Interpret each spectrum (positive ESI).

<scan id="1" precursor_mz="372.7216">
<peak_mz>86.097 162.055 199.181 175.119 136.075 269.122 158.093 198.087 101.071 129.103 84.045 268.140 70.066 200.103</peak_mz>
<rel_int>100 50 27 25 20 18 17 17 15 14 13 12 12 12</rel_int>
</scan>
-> Small ions: 129.103 C6H13N2O+, 101.071 C4H9N2O+, 86.097 C5H12N+, 84.045 C4H6NO+, 70.066 C4H8N+. Possible markers: 86.097 (leucine or isoleucine immonium). No confident formula. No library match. RT = 2.4 min

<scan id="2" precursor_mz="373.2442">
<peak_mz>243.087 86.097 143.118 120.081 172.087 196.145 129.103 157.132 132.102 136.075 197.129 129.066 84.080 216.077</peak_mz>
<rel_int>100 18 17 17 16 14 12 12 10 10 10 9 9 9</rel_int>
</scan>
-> Ion formula probably C17H33N4O5+. This ion alone may not settle the call. Estimated probability 0.71. RT = 3.0 min.
Peak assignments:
  84.080 = C5H10N+
  86.097 = C5H12N+
  120.081 = C8H10N+
  129.066 = C5H9N2O2+
  129.103 = C6H13N2O+
  132.102 = C6H14NO2+
  136.075 = C8H10NO+
  143.118 = C7H15N2O+
  172.087 = C10H10N3+
  197.129 = C10H17N2O2+

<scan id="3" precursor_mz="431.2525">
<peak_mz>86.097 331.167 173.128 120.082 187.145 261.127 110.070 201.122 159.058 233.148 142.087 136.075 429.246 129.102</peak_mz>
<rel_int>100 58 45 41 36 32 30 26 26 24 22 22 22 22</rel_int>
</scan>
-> Ion formula probably C19H35N4O7+. A better scan would help confirm this. Estimated probability 0.67. RT = 3.3 min.
Peak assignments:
  86.097 = C5H12N+
  110.070 = C5H8N3+
  120.082 = C8H10N+
  129.102 = C6H13N2O+
  136.075 = C8H10NO+
  142.087 = C7H12NO2+
  173.128 = C8H17N2O2+
  187.145 = C9H19N2O2+
  201.122 = C9H17N2O3+
  233.148 = C10H21N2O4+

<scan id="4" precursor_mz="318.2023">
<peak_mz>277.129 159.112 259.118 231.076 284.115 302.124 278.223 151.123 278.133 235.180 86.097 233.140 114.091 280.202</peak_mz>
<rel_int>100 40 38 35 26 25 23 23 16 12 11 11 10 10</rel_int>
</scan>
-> The ion is C14H28N3O5+. A better scan would help confirm this. Some main peaks are unassigned, so the spectrum may be mixed. RT = 2.6 min

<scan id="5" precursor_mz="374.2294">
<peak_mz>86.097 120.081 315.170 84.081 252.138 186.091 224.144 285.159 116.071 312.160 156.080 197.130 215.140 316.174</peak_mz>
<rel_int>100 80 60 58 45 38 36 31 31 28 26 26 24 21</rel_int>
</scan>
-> C17H32N3O6+; most likely C17H31N3O6 as [M+H]+. No structure assigned. Estimated probability 0.88. RT = 3.3 min.
Peak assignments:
  84.081 = C5H10N+
  86.097 = C5H12N+
  116.071 = C5H10NO2+
  120.081 = C8H10N+
  156.080 = C11H10N+
  186.091 = C12H12NO+
  215.140 = C10H19N2O3+
  224.144 = C16H18N+
  285.159 = C17H21N2O2+ loss of H11NO4

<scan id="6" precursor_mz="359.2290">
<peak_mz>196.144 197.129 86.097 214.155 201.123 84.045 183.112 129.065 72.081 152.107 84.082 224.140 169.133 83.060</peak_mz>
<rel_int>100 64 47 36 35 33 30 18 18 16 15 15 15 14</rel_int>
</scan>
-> Tentatively Gln-Leu-Val, CC(C)CC(NC(=O)C(N)CCC(N)=O)C(=O)NC(C(=O)O)C(C)C or a related isomer (C16H30N4O5, [M+H]+). Estimated probability 0.51. RT = 2.7 min.
Ranked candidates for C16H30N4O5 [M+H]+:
  Gln-Leu-Val, CC(C)CC(NC(=O)C(N)CCC(N)=O)C(=O)NC(C(=O)O)C(C)C, p=0.15
  Gln-Ile-Val, CCC(C)C(NC(=O)C(N)CCC(N)=O)C(=O)NC(C(=O)O)C(C)C, p=0.04
  other, p=0.81
Peak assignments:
  72.081 = C4H10N+
  83.060 = C4H7N2+
  84.045 = C4H6NO+
  84.082 = C5H10N+
  86.097 = C5H12N+
  129.065 = C5H9N2O2+
  152.107 = C9H14NO+
  169.133 = C9H17N2O+
  183.112 = C9H15N2O2+
  196.144 = C10H18N3O+
  197.129 = C10H17N2O2+
  201.123 = C9H17N2O3+
  214.155 = C10H20N3O2+
  224.140 = C11H18N3O2+

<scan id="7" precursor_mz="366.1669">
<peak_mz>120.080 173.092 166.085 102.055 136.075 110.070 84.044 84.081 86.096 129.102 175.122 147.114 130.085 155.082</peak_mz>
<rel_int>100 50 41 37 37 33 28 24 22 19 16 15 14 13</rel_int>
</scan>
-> Tentatively Ala-Phe-Glu, CC(N)C(=O)NC(Cc1ccccc1)C(=O)NC(CCC(=O)O)C(=O)O or a related isomer (C17H23N3O6, [M+H]+). Estimated probability 0.52. RT = 2.5 min.
Peak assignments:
  84.044 = C4H6NO+
  84.081 = C5H10N+
  86.096 = C5H12N+
  102.055 = C4H8NO2+
  120.080 = C8H10N+
  129.102 = C6H13N2O+
  130.085 = C6H12NO2+
  136.075 = C8H10NO+
  155.082 = C7H11N2O2+
  166.085 = C9H12NO2+
  173.092 = C7H13N2O3+
  175.122 = C11H15N2+

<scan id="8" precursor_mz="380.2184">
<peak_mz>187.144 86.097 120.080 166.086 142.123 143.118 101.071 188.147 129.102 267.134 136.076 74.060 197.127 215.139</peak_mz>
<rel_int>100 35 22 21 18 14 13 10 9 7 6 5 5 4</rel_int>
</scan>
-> Tentatively Thr-Ile-Phe, CCC(C)C(NC(=O)C(N)C(C)O)C(=O)NC(Cc1ccccc1)C(=O)O or a related isomer (C19H29N3O5, [M+H]+). Likely class: Polypeptides. Estimated probability 0.52. RT = 3.4 min.
Ranked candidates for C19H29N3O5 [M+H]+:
  Thr-Ile-Phe, CCC(C)C(NC(=O)C(N)C(C)O)C(=O)NC(Cc1ccccc1)C(=O)O, p=0.44
  Thr-Leu-Phe, CC(C)CC(NC(=O)C(N)C(C)O)C(=O)NC(Cc1ccccc1)C(=O)O, p=0.07
  other, p=0.49
Peak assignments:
  74.060 = C3H8NO+
  86.097 = C5H12N+
  101.071 = C4H9N2O+
  120.080 = C8H10N+
  129.102 = C6H13N2O+
  136.076 = C8H10NO+
  142.123 = C8H16NO+
  143.118 = C7H15N2O+
  166.086 = C9H12NO2+
  187.144 = C9H19N2O2+
  197.127 = C10H17N2O2+
  215.139 = C10H19N2O3+
  267.134 = C13H19N2O4+

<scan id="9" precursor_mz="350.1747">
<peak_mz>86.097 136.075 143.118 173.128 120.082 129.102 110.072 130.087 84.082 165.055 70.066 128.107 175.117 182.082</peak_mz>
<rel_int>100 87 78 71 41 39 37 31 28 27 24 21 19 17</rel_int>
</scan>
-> Ion formula probably C14H28N3O5S+. Estimated probability 0.56. RT = 2.7 min.
Peak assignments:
  86.097 = C5H12N+
  110.072 = C5H8N3+
  128.107 = C7H14NO+
  129.102 = C6H13N2O+
  130.087 = C6H12NO2+
  136.075 = C8H10NO+
  143.118 = C7H15N2O+
  165.055 = C9H9O3+
  173.128 = C8H17N2O2+
  182.082 = C9H12NO3+

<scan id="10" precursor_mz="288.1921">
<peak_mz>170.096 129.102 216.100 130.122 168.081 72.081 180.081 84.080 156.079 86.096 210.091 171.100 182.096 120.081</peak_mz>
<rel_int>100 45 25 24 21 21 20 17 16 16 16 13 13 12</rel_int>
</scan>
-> C13H26N3O4+; most likely C13H25N3O4 as [M+H]+. No structure assigned. Estimated probability 0.75. RT = 2.8 min.
Peak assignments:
  72.081 = C4H10N+
  84.080 = C5H10N+
  86.096 = C5H12N+
  120.081 = C8H10N+
  129.102 = C6H13N2O+
  130.122 = C7H16NO+
  170.096 = C12H12N+

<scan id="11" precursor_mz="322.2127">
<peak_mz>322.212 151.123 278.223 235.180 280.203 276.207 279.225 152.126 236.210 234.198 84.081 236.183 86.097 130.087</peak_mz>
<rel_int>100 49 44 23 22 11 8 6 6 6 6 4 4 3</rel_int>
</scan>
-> Ion formula probably C17H28N3O3+. A better scan would help confirm this. Estimated probability 0.88. RT = 2.6 min.
Peak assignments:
  84.081 = C5H10N+
  86.097 = C5H12N+
  151.123 = C9H15N2+
  234.198 = C16H26O+•
  235.180 = C14H23N2O+ loss of C3H5NO2
  236.210 = C14H26N3+ loss of C3H2O3
  276.207 = C16H26N3O+ loss of CH2O2
  278.223 = C16H28N3O+ loss of CO2
  322.212 = precursor

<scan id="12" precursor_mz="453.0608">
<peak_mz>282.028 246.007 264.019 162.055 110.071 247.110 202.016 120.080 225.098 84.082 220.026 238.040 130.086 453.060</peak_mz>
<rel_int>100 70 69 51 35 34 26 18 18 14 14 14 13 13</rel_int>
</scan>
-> Small ions: 120.080 C8H10N+, 110.071 C5H8N3+. Possible markers: 120.080 (phenylalanine immonium), 110.071 (histidine immonium). No confident formula. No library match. RT = 2.4 min

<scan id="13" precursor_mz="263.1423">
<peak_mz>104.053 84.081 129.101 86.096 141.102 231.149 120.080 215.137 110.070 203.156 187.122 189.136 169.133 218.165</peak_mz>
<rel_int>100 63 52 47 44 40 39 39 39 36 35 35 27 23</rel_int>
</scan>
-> Tentatively Met-Leu, CSCCC(N)C(=O)NC(CC(C)C)C(=O)O or a related isomer (C11H22N2O3S, [M+H]+). Likely class: Carboxylic acids and derivatives. A better scan would help confirm this. Estimated probability 0.56. RT = 2.5 min.
Ranked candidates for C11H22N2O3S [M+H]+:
  methionylisoleucine, CCC(C)C(NC(=O)C(N)CCSC)C(=O)O, p=0.30
  Met-Leu, CSCCC(N)C(=O)NC(CC(C)C)C(=O)O, p=0.03
  other, p=0.67
Peak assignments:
  84.081 = C5H10N+
  86.096 = C5H12N+
  104.053 = C4H10NS+
  120.080 = C8H10N+
  129.101 = C6H13N2O+
  141.102 = C7H13N2O+
  169.133 = C9H17N2O+ loss of C2H6O2S

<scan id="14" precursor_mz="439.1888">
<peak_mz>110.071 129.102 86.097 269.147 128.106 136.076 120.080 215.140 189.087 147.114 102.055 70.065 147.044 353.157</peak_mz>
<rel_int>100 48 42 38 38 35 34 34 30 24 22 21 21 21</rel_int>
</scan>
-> Small ions: 129.102 C6H13N2O+, 120.080 C8H10N+, 102.055 C4H8NO2+, 86.097 C5H12N+, 70.065 C4H8N+. Possible markers: 120.080 (phenylalanine immonium), 86.097 (leucine or isoleucine immonium), 70.065 (proline immonium). No confident formula. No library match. RT = 2.6 min

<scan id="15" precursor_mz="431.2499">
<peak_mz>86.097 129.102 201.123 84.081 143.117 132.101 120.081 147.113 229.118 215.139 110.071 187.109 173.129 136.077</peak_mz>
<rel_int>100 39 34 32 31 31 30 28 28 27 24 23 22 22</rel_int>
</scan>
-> C19H35N4O7+; most likely C19H34N4O7 as [M+H]+. No structure assigned. A better scan would help confirm this. Estimated probability 0.84. RT = 3.0 min.
Peak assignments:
  84.081 = C5H10N+
  86.097 = C5H12N+
  110.071 = C5H8N3+
  120.081 = C8H10N+
  129.102 = C6H13N2O+
  132.101 = C6H14NO2+
  143.117 = C7H15N2O+
  147.113 = C6H15N2O2+
  187.109 = C11H13N3+•
  201.123 = C9H17N2O3+
  215.139 = C10H19N2O3+
  229.118 = C10H17N2O4+

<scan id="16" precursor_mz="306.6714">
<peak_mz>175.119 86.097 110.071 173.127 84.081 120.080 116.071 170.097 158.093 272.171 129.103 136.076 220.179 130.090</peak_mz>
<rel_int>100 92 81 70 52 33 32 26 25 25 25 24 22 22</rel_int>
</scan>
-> Small ions: 86.097 C5H12N+, 84.081 C5H10N+. Possible markers: 86.097 (leucine or isoleucine immonium), 84.081 (lysine or pipecolate immonium). No confident formula. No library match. RT = 2.7 min

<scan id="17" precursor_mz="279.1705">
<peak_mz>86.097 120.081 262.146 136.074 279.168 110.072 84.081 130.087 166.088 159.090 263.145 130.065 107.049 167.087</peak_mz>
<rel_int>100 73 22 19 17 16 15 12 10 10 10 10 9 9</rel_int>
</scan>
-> Tentatively H-Leu-Phe-OH, CC(C)CC(N)C(=O)NC(Cc1ccccc1)C(=O)O or a related isomer (C15H22N2O3, [M+H]+). Likely class: Carboxylic acids and derivatives. Estimated probability 0.54. RT = 3.1 min.
Ranked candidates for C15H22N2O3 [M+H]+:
  H-Leu-Phe-OH, CC(C)CC(N)C(=O)NC(Cc1ccccc1)C(=O)O, p=0.54
  H-Ile-Phe, CCC(C)C(N)C(=O)NC(Cc1ccccc1)C(=O)O, p=0.18
  Phenylalanylisoleucine, CCC(C)C(NC(=O)C(N)Cc1ccccc1)C(=O)O, p=0.03
  other, p=0.25
Peak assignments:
  84.081 = C5H10N+
  86.097 = C5H12N+
  107.049 = C7H7O+
  120.081 = C8H10N+
  130.065 = C9H8N+
  130.087 = C6H12NO2+
  279.168 = precursor

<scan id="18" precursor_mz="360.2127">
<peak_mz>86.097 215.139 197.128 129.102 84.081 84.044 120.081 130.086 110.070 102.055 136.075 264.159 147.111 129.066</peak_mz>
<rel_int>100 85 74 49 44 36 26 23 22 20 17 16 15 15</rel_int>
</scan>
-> Tentatively Glu-Val-Leu, CC(C)CC(NC(=O)C(NC(=O)C(N)CCC(=O)O)C(C)C)C(=O)O or a related isomer (C16H29N3O6, [M+H]+). Estimated probability 0.51. RT = 2.8 min.
Ranked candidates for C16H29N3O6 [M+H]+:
  Glu-Val-Leu, CC(C)CC(NC(=O)C(NC(=O)C(N)CCC(=O)O)C(C)C)C(=O)O, p=0.11
  Glu-Leu-Val, CC(C)CC(NC(=O)C(N)CCC(=O)O)C(=O)NC(C(=O)O)C(C)C, p=0.09
  Glu-Val-Ile, CCC(C)C(NC(=O)C(NC(=O)C(N)CCC(=O)O)C(C)C)C(=O)O, p=0.04
  Glu-Ile-Val, CCC(C)C(NC(=O)C(N)CCC(=O)O)C(=O)NC(C(=O)O)C(C)C, p=0.04
  other, p=0.72
Peak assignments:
  84.044 = C4H6NO+
  84.081 = C5H10N+
  86.097 = C5H12N+
  102.055 = C4H8NO2+
  110.070 = C5H8N3+
  120.081 = C8H10N+
  129.066 = C5H9N2O2+
  129.102 = C6H13N2O+
  130.086 = C6H12NO2+
  136.075 = C8H10NO+
  197.128 = C10H17N2O2+
  215.139 = C10H19N2O3+
  264.159 = C15H22NO3+ loss of CH8N2O3

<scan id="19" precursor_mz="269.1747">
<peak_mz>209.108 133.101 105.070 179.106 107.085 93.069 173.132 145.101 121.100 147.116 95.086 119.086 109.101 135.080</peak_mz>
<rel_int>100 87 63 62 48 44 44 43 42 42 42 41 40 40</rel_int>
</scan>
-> Small ions: 133.101 C10H13+, 121.100 C9H13+, 119.086 C9H11+, 109.101 C8H13+, 107.085 C8H11+, 105.070 C8H9+, 95.086 C7H11+, 93.069 C7H9+. No confident formula. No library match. RT = 2.9 min

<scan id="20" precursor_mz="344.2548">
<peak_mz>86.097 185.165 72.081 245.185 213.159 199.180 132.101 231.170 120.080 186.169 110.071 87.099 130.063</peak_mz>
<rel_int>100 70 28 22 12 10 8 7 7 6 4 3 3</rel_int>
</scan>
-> Tentatively Val-Leu-Ile, CCC(C)C(NC(=O)C(CC(C)C)NC(=O)C(N)C(C)C)C(=O)O or a related isomer (C17H33N3O4, [M+H]+). Likely class: Polypeptides. Estimated probability 0.51. RT = 3.4 min.
Ranked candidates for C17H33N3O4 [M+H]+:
  Val-Ile-Ile, CCC(C)C(NC(=O)C(NC(=O)C(N)C(C)C)C(C)CC)C(=O)O, p=0.06
  Val-Ile-Leu, CCC(C)C(NC(=O)C(N)C(C)C)C(=O)NC(CC(C)C)C(=O)O, p=0.04
  Val-Leu-Ile, CCC(C)C(NC(=O)C(CC(C)C)NC(=O)C(N)C(C)C)C(=O)O, p=0.03
  other, p=0.87
Peak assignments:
  72.081 = C4H10N+
  86.097 = C5H12N+
  120.080 = C8H10N+
  132.101 = C6H14NO2+
  185.165 = C10H21N2O+
  199.180 = C11H23N2O+
  213.159 = C11H21N2O2+
  231.170 = C11H23N2O3+
  245.185 = C12H25N2O3+ loss of C5H9NO

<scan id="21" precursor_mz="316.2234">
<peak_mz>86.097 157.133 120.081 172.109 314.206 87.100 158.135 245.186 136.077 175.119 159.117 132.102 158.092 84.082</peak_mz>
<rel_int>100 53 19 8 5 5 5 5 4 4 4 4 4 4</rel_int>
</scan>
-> Ion formula probably C15H30N3O4+. Estimated probability 0.82. RT = 3.3 min.
Peak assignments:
  86.097 = C5H12N+
  120.081 = C8H10N+
  157.133 = C8H17N2O+
  159.117 = C12H15+
  245.186 = C12H25N2O3+ loss of C3H5NO

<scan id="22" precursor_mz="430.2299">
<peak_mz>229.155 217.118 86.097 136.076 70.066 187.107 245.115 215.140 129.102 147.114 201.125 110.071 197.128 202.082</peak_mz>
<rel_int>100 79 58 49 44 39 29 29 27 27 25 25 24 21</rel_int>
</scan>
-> Ion formula probably C18H32N5O7+. Estimated probability 0.66. RT = 2.5 min.
Peak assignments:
  70.066 = C4H8N+
  86.097 = C5H12N+
  110.071 = C5H8N3+
  129.102 = C6H13N2O+
  136.076 = C8H10NO+
  187.107 = C8H15N2O3+
  197.128 = C10H17N2O2+
  201.125 = C12H15N3+•
  202.082 = C7H12N3O4+
  215.140 = C10H19N2O3+
  217.118 = C9H17N2O4+
  229.155 = C11H21N2O3+

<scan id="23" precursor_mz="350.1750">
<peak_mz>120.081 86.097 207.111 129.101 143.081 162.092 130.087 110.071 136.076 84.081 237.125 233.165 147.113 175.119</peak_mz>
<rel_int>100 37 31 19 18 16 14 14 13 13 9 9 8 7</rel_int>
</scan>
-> Ion formula probably C14H28N3O5S+. A better scan would help confirm this. Estimated probability 0.68. RT = 2.9 min.
Ranked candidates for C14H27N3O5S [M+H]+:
  Ser-Leu-Met, CSCCC(NC(=O)C(CC(C)C)NC(=O)C(N)CO)C(=O)O, p=0.06
  Leu-Ser-Met, CSCCC(NC(=O)C(CO)NC(=O)C(N)CC(C)C)C(=O)O, p=0.03
  Ser-Ile-Met, CCC(C)C(NC(=O)C(N)CO)C(=O)NC(CCSC)C(=O)O, p=0.03
  Ile-Ser-Met, CCC(C)C(N)C(=O)NC(CO)C(=O)NC(CCSC)C(=O)O, p=0.03
  other, p=0.85
Peak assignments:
  84.081 = C5H10N+
  86.097 = C5H12N+
  110.071 = C5H8N3+
  120.081 = C8H10N+
  129.101 = C6H13N2O+
  130.087 = C6H12NO2+
  136.076 = C8H10NO+
  143.081 = C6H11N2O2+
  147.113 = C6H15N2O2+
  162.092 = C10H12NO+
  207.111 = C11H15N2O2+
  237.125 = C9H21N2O3S+

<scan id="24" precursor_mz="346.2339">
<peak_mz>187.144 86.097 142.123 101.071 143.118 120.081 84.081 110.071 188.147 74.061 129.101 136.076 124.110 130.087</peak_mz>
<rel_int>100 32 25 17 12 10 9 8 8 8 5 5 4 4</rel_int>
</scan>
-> Tentatively Thr-Leu-Ile, CCC(C)C(NC(=O)C(CC(C)C)NC(=O)C(N)C(C)O)C(=O)O or a related isomer (C16H31N3O5, [M+H]+). Likely class: Polypeptides. Estimated probability 0.50. RT = 3.1 min.
Ranked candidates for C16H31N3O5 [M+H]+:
  Thr-Ile-Leu, CCC(C)C(NC(=O)C(N)C(C)O)C(=O)NC(CC(C)C)C(=O)O, p=0.10
  Thr-Ile-Ile, CCC(C)C(NC(=O)C(NC(=O)C(N)C(C)O)C(C)CC)C(=O)O, p=0.08
  Thr-Leu-Ile, CCC(C)C(NC(=O)C(CC(C)C)NC(=O)C(N)C(C)O)C(=O)O, p=0.05
  Thr-Leu-Leu, CC(C)CC(NC(=O)C(CC(C)C)NC(=O)C(N)C(C)O)C(=O)O, p=0.04
  other, p=0.73
Peak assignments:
  74.061 = C3H8NO+
  84.081 = C5H10N+
  86.097 = C5H12N+
  101.071 = C4H9N2O+
  110.071 = C5H8N3+
  120.081 = C8H10N+
  129.101 = C6H13N2O+
  136.076 = C8H10NO+
  142.123 = C8H16NO+
  143.118 = C7H15N2O+
  187.144 = C9H19N2O2+

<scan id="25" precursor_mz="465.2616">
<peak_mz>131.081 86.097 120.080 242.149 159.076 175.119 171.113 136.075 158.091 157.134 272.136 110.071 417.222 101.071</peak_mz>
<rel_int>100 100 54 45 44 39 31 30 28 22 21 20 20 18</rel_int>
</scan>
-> Small ions: 159.076 C6H11N2O3+, 157.134 C8H17N2O+, 131.081 C5H11N2O2+, 120.080 C8H10N+, 101.071 C4H9N2O+, 86.097 C5H12N+. Possible markers: 120.080 (phenylalanine immonium), 86.097 (leucine or isoleucine immonium). No confident formula. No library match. RT = 3.0 min

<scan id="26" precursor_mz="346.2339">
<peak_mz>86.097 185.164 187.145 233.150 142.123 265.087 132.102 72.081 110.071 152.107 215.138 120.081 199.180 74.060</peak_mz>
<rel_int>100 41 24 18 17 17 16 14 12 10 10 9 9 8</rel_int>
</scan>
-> Tentatively Thr-Leu-Ile, CCC(C)C(NC(=O)C(CC(C)C)NC(=O)C(N)C(C)O)C(=O)O or a related isomer (C16H31N3O5, [M+H]+). Estimated probability 0.51. RT = 3.3 min.
Peak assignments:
  72.081 = C4H10N+
  74.060 = C3H8NO+
  86.097 = C5H12N+
  110.071 = C5H8N3+
  120.081 = C8H10N+
  132.102 = C6H14NO2+
  142.123 = C8H16NO+
  152.107 = C9H14NO+
  185.164 = C10H21N2O+
  199.180 = C11H23N2O+
  215.138 = C10H19N2O3+
  233.150 = C10H21N2O4+

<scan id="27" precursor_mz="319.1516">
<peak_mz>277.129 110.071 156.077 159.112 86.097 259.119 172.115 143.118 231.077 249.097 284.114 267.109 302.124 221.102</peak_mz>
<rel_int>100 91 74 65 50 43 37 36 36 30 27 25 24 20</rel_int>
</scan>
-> Ion formula probably C14H19N6O3+. A better scan would help confirm this. Estimated probability 0.75. RT = 2.7 min.
Peak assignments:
  86.097 = C5H12N+
  110.071 = C5H8N3+
  143.118 = C7H15N2O+
  156.077 = C6H10N3O2+
  159.112 = C7H15N2O2+
  221.102 = C10H13N4O2+ loss of C4H6N2O
  231.077 = C12H11N2O3+ loss of C2H8N4
  249.097 = C11H13N4O3+ loss of C3H6N2
  259.119 = C13H15N4O2+ loss of CH4N2O
  267.109 = C14H13N5O+•
  277.129 = C13H17N4O3+ loss of CH2N2
  284.114 = C14H14N5O2+ loss of H2O + NH3
  302.124 = C14H16N5O3+ loss of NH3

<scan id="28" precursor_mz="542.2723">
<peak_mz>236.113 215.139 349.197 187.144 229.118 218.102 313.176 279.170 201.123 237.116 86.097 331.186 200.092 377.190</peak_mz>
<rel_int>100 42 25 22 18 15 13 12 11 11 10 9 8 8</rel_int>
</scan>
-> C25H40N3O10+; most likely C25H39N3O10 as [M+H]+. No structure assigned. Likely class: Carboxylic acids and derivatives. Estimated probability 0.89. RT = 3.3 min.
Ranked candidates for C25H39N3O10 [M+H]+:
  CC(C)CC(NC(=O)C(NCC(=O)C(O)C(O)C(O)CO)C(C)O)C(=O)NC(Cc1ccccc1)C(=O)O (in silico), p=0.15
  CCC(C)C(NC(=O)C(NCC(=O)C(O)C(O)C(O)CO)C(C)O)C(=O)NC(Cc1ccccc1)C(=O)O (in silico), p=0.03
  other, p=0.82
Peak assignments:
  86.097 = C5H12N+
  187.144 = C9H19N2O2+
  200.092 = C9H14NO4+
  201.123 = C9H17N2O3+
  215.139 = C10H19N2O3+
  218.102 = C9H16NO5+
  229.118 = C10H17N2O4+
  236.113 = C9H18NO6+
  279.170 = C15H23N2O3+
  313.176 = C15H25N2O5+
  331.186 = C15H27N2O6+
  349.197 = C15H29N2O7+
  377.190 = C16H29N2O8+

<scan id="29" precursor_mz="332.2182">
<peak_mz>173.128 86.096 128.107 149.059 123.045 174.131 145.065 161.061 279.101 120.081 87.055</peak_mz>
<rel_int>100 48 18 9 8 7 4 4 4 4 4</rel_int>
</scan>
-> Tentatively Ser-Ile-Leu, CCC(C)C(NC(=O)C(N)CO)C(=O)NC(CC(C)C)C(=O)O or a related isomer (C15H29N3O5, [M+H]+). Likely class: Carboxylic acids and derivatives. Estimated probability 0.51. RT = 3.1 min.
Ranked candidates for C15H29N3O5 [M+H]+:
  Ser-Ile-Ile, CCC(C)C(NC(=O)C(NC(=O)C(N)CO)C(C)CC)C(=O)O, p=0.16
  Ser-Ile-Leu, CCC(C)C(NC(=O)C(N)CO)C(=O)NC(CC(C)C)C(=O)O, p=0.10
  Ser-Leu-Leu, CC(C)CC(NC(=O)C(CC(C)C)NC(=O)C(N)CO)C(=O)O, p=0.04
  Ser-Leu-Ile, CCC(C)C(NC(=O)C(CC(C)C)NC(=O)C(N)CO)C(=O)O, p=0.04
  other, p=0.66
Peak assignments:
  86.096 = C5H12N+
  123.045 = C7H7O2+
  128.107 = C7H14NO+
  145.065 = C10H9O+
  149.059 = C9H9O2+
  173.128 = C8H17N2O2+

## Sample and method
Organism or sample type: Mus musculus
Instrument: maXis
Preparation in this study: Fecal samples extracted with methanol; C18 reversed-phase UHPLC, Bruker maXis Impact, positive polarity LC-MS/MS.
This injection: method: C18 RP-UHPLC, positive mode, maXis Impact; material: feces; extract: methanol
Project: SEED Mouse Fecal
Repository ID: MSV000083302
